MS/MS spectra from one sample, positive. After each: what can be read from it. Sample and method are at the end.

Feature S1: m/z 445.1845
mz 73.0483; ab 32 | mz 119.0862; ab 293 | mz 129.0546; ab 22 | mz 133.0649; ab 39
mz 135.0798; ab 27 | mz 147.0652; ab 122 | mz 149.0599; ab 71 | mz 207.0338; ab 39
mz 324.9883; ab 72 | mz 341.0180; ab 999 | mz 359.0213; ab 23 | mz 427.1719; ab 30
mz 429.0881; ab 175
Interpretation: Reads as siloxane background ion. Elutes at 17.2 min.

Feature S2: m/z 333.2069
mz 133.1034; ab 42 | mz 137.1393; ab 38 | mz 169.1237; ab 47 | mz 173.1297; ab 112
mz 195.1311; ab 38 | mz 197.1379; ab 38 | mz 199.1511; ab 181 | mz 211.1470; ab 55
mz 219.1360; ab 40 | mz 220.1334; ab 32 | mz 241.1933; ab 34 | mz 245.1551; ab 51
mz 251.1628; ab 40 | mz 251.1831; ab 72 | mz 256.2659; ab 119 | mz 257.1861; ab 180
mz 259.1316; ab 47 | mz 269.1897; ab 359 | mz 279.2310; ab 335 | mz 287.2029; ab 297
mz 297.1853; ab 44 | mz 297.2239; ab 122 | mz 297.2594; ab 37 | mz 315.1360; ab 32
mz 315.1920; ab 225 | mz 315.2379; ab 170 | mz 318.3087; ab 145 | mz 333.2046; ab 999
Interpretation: Ion formula C20H29O4+; adduct and structure open. This scan alone may not settle the call. Elutes at 17.3 min.

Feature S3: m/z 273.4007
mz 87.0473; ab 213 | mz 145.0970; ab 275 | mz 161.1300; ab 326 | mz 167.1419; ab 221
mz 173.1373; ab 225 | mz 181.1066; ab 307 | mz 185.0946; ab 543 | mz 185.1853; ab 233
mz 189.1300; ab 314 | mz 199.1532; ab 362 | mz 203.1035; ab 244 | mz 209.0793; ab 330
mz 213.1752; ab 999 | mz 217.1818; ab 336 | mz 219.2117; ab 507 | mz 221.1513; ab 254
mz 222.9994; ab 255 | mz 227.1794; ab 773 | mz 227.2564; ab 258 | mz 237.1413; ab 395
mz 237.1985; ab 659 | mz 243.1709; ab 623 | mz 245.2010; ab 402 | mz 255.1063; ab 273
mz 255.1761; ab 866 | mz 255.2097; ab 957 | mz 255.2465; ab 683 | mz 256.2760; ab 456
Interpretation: No confident match or formula. Elutes at 17.1 min.

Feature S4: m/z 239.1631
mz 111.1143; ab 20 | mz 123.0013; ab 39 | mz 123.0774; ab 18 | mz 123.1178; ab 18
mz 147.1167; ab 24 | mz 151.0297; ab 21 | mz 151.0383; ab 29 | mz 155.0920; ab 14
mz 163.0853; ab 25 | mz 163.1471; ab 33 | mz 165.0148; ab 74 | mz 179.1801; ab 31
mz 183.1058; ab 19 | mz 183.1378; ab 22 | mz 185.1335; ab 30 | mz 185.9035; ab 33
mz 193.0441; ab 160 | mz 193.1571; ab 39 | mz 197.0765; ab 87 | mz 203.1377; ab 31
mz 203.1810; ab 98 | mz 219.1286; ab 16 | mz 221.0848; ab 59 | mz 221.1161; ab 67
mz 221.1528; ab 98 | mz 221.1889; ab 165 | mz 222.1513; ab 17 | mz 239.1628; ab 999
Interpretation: Neutral losses: H2O to 221.1528, CH2O2 to 193.1571, 3 H2O to 185.1335. By mass alone: 123.1178 C9H15+. Elutes at 17.3 min.

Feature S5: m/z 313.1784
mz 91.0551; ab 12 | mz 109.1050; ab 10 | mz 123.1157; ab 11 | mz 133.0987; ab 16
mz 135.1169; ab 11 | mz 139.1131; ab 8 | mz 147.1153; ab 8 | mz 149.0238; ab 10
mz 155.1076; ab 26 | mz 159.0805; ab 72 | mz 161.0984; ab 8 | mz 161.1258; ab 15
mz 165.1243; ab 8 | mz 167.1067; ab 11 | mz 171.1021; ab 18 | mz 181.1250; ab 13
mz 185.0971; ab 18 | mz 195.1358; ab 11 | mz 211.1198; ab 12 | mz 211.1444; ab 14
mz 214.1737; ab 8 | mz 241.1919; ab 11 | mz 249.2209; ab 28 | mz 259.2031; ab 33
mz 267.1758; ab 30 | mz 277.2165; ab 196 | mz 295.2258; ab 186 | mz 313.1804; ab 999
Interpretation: Tentative composition C18H26NaO3+. This ion alone may not settle the call. Elutes at 17.3 min.

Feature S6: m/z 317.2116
mz 143.1081; ab 35; ann C8H15O2+ (loss of C12H14O) | mz 145.0743; ab 31 | mz 185.1412; ab 36 | mz 187.1178; ab 32
mz 189.1242; ab 73 | mz 191.1063; ab 40; ann C12H15O2+ (loss of C8H14O) | mz 197.1264; ab 35 | mz 211.1494; ab 111; ann C16H19+ (loss of C4H10O3)
mz 215.1095; ab 38 | mz 215.1540; ab 34 | mz 217.1213; ab 56; ann C14H17O2+ (loss of C6H12O) | mz 225.0491; ab 44
mz 225.1641; ab 58; ann C17H21+ (loss of C3H8O3) | mz 229.1958; ab 35; ann C17H25+ (loss of C3H4O3) | mz 243.1655; ab 59 | mz 253.1984; ab 191
mz 255.2104; ab 76; ann C19H27+ (loss of CH2O3) | mz 271.0961; ab 38 | mz 271.1683; ab 69; ann C18H23O2+ (loss of C2H6O) | mz 271.2059; ab 370; ann C19H27O+ (loss of CH2O2)
mz 271.2659; ab 141 | mz 281.2003; ab 60 | mz 281.2137; ab 57 | mz 299.1500; ab 40
mz 299.1997; ab 435; ann C20H27O2+ (loss of H2O) | mz 299.2322; ab 75 | mz 299.2534; ab 49 | mz 317.2110; ab 999; ann precursor
Interpretation: Ion C20H29O3+, likely [M+H]+ of C20H28O3; structure open. Elutes at 17.3 min.

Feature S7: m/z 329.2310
mz 125.0961; ab 22 | mz 153.0904; ab 22 | mz 155.1060; ab 32 | mz 157.1203; ab 35
mz 163.1122; ab 72; ann C11H15O+ (loss of C7H18O4) | mz 171.1026; ab 80; ann C9H15O3+ (loss of C9H18O2) | mz 175.1126; ab 23 | mz 193.1221; ab 117
mz 195.1363; ab 46 | mz 211.1331; ab 264; ann C12H19O3+ (loss of C6H14O2) | mz 223.1324; ab 34 | mz 247.2048; ab 27
mz 257.1915; ab 23 | mz 271.2642; ab 23 | mz 275.1999; ab 150; ann C18H27O2+ (loss of 3 H2O) | mz 293.2107; ab 999; ann C18H29O3+ (loss of 2 H2O)
mz 311.2216; ab 348; ann C18H31O4+ (loss of H2O)
Interpretation: Ion C18H33O5+, likely [M+H]+ of C18H32O5; structure open. Elutes at 17.3 min.

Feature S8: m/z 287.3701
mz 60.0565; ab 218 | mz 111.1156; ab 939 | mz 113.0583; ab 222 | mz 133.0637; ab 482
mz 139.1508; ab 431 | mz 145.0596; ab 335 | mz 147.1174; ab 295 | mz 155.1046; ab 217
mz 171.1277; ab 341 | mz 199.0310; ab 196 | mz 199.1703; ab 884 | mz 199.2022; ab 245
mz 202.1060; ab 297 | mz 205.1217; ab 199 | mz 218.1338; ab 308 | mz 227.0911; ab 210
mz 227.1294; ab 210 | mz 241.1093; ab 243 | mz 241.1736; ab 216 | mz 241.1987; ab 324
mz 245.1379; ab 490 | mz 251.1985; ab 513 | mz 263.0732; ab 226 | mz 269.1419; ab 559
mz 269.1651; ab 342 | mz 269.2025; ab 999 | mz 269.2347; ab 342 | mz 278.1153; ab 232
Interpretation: No annotation. Elutes at 17.3 min.

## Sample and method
Instrument: TripleTOF 5600
Preparation in this study: Cell-free supernatant lyophilized, extracted with cold acetone, resuspended in water:acetonitrile 95:5. Phenyl-Hexyl nanoLC, TripleTOF 5600+ ESI positive, data-dependent acquisition.
Study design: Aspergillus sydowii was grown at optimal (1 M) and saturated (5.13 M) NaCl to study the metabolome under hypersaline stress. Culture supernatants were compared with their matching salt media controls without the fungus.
Sample: method: TripleTOF 5600+ positive, Phenyl-Hexyl nanoLC; run type: pooled QC
Dataset: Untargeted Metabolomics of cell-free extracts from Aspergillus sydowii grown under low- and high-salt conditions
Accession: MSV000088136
